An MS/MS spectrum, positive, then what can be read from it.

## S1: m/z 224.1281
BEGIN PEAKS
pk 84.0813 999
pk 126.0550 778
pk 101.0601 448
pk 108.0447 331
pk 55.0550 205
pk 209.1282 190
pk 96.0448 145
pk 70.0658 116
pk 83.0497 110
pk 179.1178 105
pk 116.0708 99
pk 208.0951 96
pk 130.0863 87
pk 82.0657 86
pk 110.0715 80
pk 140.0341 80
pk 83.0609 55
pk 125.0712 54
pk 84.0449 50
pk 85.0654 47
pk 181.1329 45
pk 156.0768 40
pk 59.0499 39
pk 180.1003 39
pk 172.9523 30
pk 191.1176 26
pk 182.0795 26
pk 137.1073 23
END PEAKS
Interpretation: Tentative composition C12H18NO3+. tR 0.4 min.
Assigned peaks: 55.0550 C4H7+; 70.0658 C4H8N+; 82.0657 C5H8N+; 83.0497 C5H7O+; 84.0449 C4H6NO+; 84.0813 C5H10N+; 85.0654 C5H9O+; 96.0448 C5H6NO+; 101.0601 C5H9O2+; 108.0447 C6H6NO+; 116.0708 C5H10NO2+; 126.0550 C6H8NO2+ (loss of C6H10O); 130.0863 C6H12NO2+ (loss of C6H6O); 140.0341 C6H6NO3+ (loss of C6H12)

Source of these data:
Species: Rattus norvegicus
MS platform: Q Exactive
Sample metadata: extract: methanol-water methanol-water (1:1); time: time point 1; strain: Sprague Dawley; treatment: control diet; method: C18 reverse phase, positive mode, Q Exactive; latitude and longitude as deposited: 42.06 N, 87.67 W; material: feces
Study: ONR Primary - Stool and Plasma
Repository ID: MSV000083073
